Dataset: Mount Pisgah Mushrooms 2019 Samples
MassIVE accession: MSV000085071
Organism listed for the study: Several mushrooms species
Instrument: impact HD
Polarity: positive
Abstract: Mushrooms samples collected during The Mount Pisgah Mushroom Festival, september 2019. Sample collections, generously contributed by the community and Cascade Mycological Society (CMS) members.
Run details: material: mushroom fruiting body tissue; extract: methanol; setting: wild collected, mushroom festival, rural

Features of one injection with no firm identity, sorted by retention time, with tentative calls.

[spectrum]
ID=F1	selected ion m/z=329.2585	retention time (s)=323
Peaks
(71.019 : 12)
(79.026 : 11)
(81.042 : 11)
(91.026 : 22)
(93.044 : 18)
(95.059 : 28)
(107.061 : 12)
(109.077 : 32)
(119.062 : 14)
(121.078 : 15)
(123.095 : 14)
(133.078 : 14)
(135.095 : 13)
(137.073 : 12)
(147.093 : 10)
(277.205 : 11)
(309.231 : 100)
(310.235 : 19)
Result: Best ion formula, uncertain: C21H33N2O+. Some main peaks are unassigned, so the spectrum may be mixed.

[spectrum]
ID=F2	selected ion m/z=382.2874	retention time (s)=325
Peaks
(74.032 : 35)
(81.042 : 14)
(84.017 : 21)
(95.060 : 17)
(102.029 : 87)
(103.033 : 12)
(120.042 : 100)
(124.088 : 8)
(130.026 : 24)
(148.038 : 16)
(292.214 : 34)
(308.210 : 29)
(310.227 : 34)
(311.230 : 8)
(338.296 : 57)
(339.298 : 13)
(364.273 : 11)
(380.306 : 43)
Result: Mass differences fit CO2 to 338.296. Low-mass fragments fit 95.060 C5H7N2+. Formula: undetermined. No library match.

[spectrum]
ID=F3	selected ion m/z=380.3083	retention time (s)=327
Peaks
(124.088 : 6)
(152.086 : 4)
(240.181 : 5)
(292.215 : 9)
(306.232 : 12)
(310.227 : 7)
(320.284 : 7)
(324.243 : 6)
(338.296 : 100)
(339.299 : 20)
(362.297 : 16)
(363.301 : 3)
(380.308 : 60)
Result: Mass differences fit H2O to 362.297, C2H2O to 338.296. Formula: undetermined. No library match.

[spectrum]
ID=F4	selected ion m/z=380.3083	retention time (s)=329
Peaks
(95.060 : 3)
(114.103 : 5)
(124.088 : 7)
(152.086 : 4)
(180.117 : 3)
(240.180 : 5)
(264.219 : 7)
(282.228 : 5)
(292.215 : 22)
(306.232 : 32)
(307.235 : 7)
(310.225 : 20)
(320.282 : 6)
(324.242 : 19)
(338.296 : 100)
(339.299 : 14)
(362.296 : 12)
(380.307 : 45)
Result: Mass differences fit H2O to 362.296, C2H2O to 338.296. Formula: undetermined. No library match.

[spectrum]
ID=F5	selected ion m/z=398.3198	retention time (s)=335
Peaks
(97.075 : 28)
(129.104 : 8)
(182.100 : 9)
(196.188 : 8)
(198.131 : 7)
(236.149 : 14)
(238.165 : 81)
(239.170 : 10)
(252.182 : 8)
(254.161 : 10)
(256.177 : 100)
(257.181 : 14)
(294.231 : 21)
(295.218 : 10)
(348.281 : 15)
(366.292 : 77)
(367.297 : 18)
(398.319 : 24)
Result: Mass differences fit CH4O to 366.292. Formula: undetermined. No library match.

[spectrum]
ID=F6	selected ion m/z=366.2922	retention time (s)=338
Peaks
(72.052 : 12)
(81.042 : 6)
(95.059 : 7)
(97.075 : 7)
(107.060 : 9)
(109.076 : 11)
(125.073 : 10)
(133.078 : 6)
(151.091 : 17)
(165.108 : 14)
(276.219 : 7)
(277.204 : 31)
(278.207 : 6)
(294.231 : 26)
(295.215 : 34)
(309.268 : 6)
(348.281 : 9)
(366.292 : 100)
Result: Mass differences fit H2O to 348.281. Low-mass fragments fit 109.076 C6H9N2+, 107.060 C6H7N2+, 97.075 C5H9N2+. Formula: undetermined. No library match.

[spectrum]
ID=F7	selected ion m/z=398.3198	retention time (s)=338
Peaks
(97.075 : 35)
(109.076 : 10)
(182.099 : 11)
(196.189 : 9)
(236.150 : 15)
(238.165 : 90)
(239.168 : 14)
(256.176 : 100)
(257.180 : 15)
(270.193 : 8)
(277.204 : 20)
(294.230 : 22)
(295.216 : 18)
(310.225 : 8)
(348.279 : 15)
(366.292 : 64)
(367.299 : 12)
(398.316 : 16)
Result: Mass differences fit CH4O to 366.292. Low-mass fragments fit 109.076 C6H9N2+, 97.075 C5H9N2+. Formula: undetermined. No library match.

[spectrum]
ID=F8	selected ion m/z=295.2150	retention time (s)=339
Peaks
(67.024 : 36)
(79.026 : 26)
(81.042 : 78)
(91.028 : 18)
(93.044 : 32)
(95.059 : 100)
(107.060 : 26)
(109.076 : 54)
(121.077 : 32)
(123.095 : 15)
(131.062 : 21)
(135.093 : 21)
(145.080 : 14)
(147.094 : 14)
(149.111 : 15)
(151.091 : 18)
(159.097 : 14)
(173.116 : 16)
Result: Low-mass fragments fit 109.076 C6H9N2+, 107.060 C6H7N2+. Formula: undetermined. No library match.
